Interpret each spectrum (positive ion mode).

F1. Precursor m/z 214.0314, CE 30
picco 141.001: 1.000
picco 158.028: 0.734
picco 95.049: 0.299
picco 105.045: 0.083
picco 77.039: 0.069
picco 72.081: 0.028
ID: No annotation. The spectrum may be mixed. tR 6.2 min.

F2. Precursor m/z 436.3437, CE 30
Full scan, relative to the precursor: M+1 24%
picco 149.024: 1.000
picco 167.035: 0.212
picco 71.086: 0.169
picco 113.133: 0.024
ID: Likely formula C26H42O4 ([M+NH4]+, ion C26H46NO4+). Class: Benzene and substituted derivatives. tR 6.2 min.
Candidates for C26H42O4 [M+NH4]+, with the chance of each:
- Dinonyl phthalate, CCCCCCCCCOC(=O)c1ccccc1C(=O)OCCCCCCCCC (11%)
- Octyl decyl phthalate, CCCCCCCCCCOC(=O)c1ccccc1C(=O)OCCCCCCCC (5%)
- 1-O-heptyl 2-O-undecyl benzene-1,2-dicarboxylate, CCCCCCCCCCCOC(=O)c1ccccc1C(=O)OCCCCCCC (4%)
- bis(2-ethylheptyl) benzene-1,2-dicarboxylate, CCCCCC(CC)COC(=O)c1ccccc1C(=O)OCC(CC)CCCCC (3%)
- not listed (77%)
Peak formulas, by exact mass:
- m/z 71.086 C5H11+
- m/z 149.024 C8H5O3+
- m/z 167.035 C8H7O4+

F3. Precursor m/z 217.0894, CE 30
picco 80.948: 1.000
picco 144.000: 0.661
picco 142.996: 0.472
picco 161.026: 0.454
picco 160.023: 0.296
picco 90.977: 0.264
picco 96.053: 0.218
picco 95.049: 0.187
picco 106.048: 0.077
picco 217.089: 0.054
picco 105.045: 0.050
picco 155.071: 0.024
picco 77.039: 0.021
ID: Neutral losses: C4H8 to 161.026. Small ions: 95.049 C6H7O+. tR 6.2 min.

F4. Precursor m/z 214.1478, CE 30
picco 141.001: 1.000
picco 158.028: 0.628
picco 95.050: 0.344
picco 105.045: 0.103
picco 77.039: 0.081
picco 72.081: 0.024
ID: No annotation. The spectrum may be mixed. tR 6.3 min.

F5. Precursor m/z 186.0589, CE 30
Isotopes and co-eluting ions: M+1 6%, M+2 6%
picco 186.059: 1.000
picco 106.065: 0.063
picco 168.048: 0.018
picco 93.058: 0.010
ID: Best ion formula, uncertain: C8H12NO2S+. This spectrum alone may not be enough to confirm it. tR 6.3 min.
Peak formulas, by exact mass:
- m/z 93.058 C6H7N+•
- m/z 106.065 C7H8N+ (CH4O2S lost)
- m/z 168.048 C8H10NOS+ (H2O lost)
- m/z 186.059 C8H12NO2S+ precursor

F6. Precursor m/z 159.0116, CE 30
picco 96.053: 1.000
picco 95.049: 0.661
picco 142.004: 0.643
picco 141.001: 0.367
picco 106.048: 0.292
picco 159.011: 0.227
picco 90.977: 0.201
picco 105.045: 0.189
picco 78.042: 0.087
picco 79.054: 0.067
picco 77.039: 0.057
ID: Ion formula C6H7O3S+; adduct and structure open. Much of the strong signal is not assigned to this ion. The spectrum may be mixed. tR 6.3 min.

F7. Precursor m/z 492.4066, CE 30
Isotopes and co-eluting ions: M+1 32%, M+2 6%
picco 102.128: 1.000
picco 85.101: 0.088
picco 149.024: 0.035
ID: Best ion formula, uncertain: C30H54NO4+. tR 6.3 min.
Peak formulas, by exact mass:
- m/z 85.101 C6H13+

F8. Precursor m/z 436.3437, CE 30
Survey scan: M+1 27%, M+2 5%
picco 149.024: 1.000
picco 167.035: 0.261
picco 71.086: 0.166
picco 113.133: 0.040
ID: Likely formula C26H42O4 ([M+NH4]+, ion C26H46NO4+). Class: Benzene and substituted derivatives. tR 6.3 min.
Candidates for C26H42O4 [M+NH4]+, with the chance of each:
- Dinonyl phthalate, CCCCCCCCCOC(=O)c1ccccc1C(=O)OCCCCCCCCC (11%)
- Octyl decyl phthalate, CCCCCCCCCCOC(=O)c1ccccc1C(=O)OCCCCCCCC (5%)
- 1-O-heptyl 2-O-undecyl benzene-1,2-dicarboxylate, CCCCCCCCCCCOC(=O)c1ccccc1C(=O)OCCCCCCC (4%)
- bis(2-ethylheptyl) benzene-1,2-dicarboxylate, CCCCCC(CC)COC(=O)c1ccccc1C(=O)OCC(CC)CCCCC (3%)
- not listed (77%)
Peak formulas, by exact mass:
- m/z 71.086 C5H11+
- m/z 113.133 C8H17+
- m/z 149.024 C8H5O3+
- m/z 167.035 C8H7O4+

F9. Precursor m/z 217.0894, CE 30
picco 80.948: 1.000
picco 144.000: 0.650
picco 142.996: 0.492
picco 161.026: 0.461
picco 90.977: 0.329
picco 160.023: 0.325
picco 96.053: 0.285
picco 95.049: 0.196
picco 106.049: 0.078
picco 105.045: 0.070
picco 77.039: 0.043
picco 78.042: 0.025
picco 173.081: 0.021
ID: Neutral losses: C4H8 to 161.026. Small ions: 95.049 C6H7O+. tR 6.3 min.

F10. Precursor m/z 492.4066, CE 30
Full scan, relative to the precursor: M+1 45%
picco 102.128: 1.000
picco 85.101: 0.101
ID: Best ion formula, uncertain: C30H54NO4+. tR 6.3 min.
Peak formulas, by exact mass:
- m/z 85.101 C6H13+

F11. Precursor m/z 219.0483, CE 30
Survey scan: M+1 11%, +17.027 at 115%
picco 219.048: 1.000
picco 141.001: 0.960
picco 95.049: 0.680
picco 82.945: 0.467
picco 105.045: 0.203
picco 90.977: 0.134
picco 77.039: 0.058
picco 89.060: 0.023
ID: Likely Diphenylsulfone, O=S(=O)(c1ccccc1)c1ccccc1 (C12H10O2S, [M+H]+). Class: Benzene and substituted derivatives. tR 6.3 min.
Candidates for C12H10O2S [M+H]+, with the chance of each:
- Diphenylsulfone, O=S(=O)(c1ccccc1)c1ccccc1 (87%)
- not listed (13%)
Peak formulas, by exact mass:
- m/z 77.039 C6H5+ phenyl
- m/z 95.049 C6H7O+ (C6H4OS lost)
- m/z 141.001 C6H5O2S+ (piece *S(=O)(=O)c1ccccc1)
- m/z 219.048 C12H11O2S+ precursor

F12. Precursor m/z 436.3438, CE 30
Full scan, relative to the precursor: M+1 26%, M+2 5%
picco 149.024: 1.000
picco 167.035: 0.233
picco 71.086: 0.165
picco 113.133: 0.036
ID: Likely formula C26H42O4 ([M+NH4]+, ion C26H46NO4+). Class: Benzene and substituted derivatives. tR 6.3 min.
Candidates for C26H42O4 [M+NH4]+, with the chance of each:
- Dinonyl phthalate, CCCCCCCCCOC(=O)c1ccccc1C(=O)OCCCCCCCCC (11%)
- Octyl decyl phthalate, CCCCCCCCCCOC(=O)c1ccccc1C(=O)OCCCCCCCC (5%)
- 1-O-heptyl 2-O-undecyl benzene-1,2-dicarboxylate, CCCCCCCCCCCOC(=O)c1ccccc1C(=O)OCCCCCCC (4%)
- bis(2-ethylheptyl) benzene-1,2-dicarboxylate, CCCCCC(CC)COC(=O)c1ccccc1C(=O)OCC(CC)CCCCC (3%)
- not listed (77%)
Peak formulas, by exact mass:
- m/z 71.086 C5H11+
- m/z 149.024 C8H5O3+
- m/z 167.035 C8H7O4+

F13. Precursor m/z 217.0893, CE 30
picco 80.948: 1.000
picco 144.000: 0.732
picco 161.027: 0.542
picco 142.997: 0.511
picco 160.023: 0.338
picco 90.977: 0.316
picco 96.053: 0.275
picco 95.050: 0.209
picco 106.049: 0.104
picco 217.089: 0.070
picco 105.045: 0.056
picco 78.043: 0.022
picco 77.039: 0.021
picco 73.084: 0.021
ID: Neutral losses: C4H8 to 161.027. Small ions: 95.050 C6H7O+. tR 6.3 min.

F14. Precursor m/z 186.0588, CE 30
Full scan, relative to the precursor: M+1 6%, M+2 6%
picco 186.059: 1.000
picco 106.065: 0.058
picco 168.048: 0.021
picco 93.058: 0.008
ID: Best ion formula, uncertain: C8H12NO2S+. This spectrum alone may not be enough to confirm it. tR 6.3 min.
Peak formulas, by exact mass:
- m/z 93.058 C6H7N+•
- m/z 106.065 C7H8N+ (CH4O2S lost)
- m/z 168.048 C8H10NOS+ (H2O lost)
- m/z 186.059 C8H12NO2S+ precursor

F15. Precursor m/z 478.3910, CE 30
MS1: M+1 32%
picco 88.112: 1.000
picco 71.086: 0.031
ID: Best ion formula, uncertain: C29H52NO4+. tR 6.3 min.
Peak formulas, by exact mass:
- m/z 88.112 C5H14N+

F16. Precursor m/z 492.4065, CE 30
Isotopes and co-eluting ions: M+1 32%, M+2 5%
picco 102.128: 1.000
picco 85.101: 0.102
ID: Best ion formula, uncertain: C30H54NO4+. tR 6.4 min.
Peak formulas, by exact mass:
- m/z 85.101 C6H13+

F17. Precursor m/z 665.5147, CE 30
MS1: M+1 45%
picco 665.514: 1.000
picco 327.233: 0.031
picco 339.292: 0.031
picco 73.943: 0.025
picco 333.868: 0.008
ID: Ion formula C41H70NaO5+; adduct and structure open. This ion alone may not settle the call. tR 6.4 min.

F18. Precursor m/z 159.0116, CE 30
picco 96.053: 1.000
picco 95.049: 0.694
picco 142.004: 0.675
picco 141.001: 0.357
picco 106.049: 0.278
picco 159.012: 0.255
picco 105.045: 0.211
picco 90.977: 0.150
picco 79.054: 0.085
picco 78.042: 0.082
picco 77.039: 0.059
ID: Ion formula C6H7O3S+; adduct and structure open. Much of the strong signal is not assigned to this ion. The spectrum may be mixed. tR 6.4 min.

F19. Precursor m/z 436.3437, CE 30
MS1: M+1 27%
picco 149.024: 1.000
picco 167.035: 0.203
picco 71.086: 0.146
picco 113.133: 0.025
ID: Likely formula C26H42O4 ([M+NH4]+, ion C26H46NO4+). Class: Benzene and substituted derivatives. tR 6.4 min.
Candidates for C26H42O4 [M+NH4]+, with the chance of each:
- Dinonyl phthalate, CCCCCCCCCOC(=O)c1ccccc1C(=O)OCCCCCCCCC (11%)
- Octyl decyl phthalate, CCCCCCCCCCOC(=O)c1ccccc1C(=O)OCCCCCCCC (5%)
- 1-O-heptyl 2-O-undecyl benzene-1,2-dicarboxylate, CCCCCCCCCCCOC(=O)c1ccccc1C(=O)OCCCCCCC (4%)
- bis(2-ethylheptyl) benzene-1,2-dicarboxylate, CCCCCC(CC)COC(=O)c1ccccc1C(=O)OCC(CC)CCCCC (3%)
- not listed (77%)
Peak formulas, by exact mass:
- m/z 71.086 C5H11+
- m/z 149.024 C8H5O3+
- m/z 167.035 C8H7O4+

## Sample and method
Organism or sample type: Homo sapiens
Acquired on: Thermo Q Exactive Plus Orbitrap
Material: jejunum lumen supernatant
Method: CSH, positive mode
Time: time point 9
Sample metadata: factor: Time point 9
Data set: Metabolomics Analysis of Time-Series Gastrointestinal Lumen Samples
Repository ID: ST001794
